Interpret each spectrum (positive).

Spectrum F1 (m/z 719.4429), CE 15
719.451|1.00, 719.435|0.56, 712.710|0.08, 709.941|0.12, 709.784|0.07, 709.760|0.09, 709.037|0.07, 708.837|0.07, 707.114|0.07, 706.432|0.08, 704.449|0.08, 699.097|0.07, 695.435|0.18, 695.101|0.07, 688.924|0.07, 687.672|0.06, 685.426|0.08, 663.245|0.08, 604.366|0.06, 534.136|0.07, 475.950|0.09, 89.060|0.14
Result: Likely multiply charged ion. This ion alone may not settle the call. The spectrum may be mixed. Observed at 589 s.

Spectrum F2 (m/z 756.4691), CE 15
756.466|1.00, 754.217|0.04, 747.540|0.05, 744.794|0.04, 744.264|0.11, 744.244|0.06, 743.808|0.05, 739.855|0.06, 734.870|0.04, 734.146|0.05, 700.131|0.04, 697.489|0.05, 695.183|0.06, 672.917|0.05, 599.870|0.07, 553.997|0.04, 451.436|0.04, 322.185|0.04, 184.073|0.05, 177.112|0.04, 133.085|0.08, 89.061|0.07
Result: Likely multiply charged ion. This ion alone may not settle the call. The spectrum may be mixed. Observed at 591 s.

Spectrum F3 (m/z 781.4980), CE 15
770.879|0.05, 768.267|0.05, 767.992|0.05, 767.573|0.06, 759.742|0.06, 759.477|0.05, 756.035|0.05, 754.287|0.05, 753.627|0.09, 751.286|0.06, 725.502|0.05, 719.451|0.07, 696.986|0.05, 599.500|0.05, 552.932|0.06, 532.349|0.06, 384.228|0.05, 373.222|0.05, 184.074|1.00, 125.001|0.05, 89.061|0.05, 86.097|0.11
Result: Formula: undetermined. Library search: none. The spectrum may be mixed. Observed at 593 s.

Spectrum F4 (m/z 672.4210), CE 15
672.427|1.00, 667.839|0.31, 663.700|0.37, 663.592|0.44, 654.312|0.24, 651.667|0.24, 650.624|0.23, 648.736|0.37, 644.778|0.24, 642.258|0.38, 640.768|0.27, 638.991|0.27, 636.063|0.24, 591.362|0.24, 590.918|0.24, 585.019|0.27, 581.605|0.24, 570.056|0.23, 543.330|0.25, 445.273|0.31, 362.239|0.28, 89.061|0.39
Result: Tentative composition C33H64NNaO9P+. This ion alone may not settle the call. The spectrum may be mixed. Observed at 594 s.

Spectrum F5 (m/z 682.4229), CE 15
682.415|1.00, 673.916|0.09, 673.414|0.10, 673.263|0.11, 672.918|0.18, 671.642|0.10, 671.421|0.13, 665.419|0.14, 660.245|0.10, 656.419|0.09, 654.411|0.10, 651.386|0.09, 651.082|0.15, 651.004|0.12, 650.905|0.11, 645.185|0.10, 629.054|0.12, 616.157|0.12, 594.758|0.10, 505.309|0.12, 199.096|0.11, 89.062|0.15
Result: Likely multiply charged ion. This ion alone may not settle the call. The spectrum may be mixed. Observed at 599 s.

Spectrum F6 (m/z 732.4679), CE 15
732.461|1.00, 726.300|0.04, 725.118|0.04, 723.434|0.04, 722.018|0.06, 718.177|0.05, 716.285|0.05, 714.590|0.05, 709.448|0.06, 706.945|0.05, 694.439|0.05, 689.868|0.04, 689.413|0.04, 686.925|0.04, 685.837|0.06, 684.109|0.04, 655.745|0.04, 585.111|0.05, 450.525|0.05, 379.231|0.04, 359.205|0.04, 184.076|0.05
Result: Likely multiply charged ion. This ion alone may not settle the call. The spectrum may be mixed. Observed at 619 s.

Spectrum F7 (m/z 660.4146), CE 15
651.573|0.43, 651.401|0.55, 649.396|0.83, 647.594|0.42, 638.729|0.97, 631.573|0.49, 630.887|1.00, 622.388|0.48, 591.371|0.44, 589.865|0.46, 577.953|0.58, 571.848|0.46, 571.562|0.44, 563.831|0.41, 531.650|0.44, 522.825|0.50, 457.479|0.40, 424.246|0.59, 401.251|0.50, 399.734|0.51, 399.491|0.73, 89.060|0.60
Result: Likely multiply charged ion. This ion alone may not settle the call. The spectrum may be mixed. Observed at 622 s.

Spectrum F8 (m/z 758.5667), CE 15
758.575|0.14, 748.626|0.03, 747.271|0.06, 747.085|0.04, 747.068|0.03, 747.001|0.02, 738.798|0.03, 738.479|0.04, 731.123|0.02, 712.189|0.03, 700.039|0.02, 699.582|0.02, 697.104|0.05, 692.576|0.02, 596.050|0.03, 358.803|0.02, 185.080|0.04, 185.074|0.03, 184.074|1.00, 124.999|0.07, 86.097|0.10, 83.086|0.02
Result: C42H81NO8P+; most likely C42H80NO8P as [M+H]+. No structure assigned. Likely class: Glycerophospholipids. The spectrum may be mixed. Observed at 643 s.
Peaks:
m/z 758.575 C42H81NO8P+ precursor
m/z 184.074 C5H15NO4P+
m/z 124.999 C2H6O4P+
m/z 86.097 C5H12N+

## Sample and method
Acquired on: Waters SYNAPT G2-S
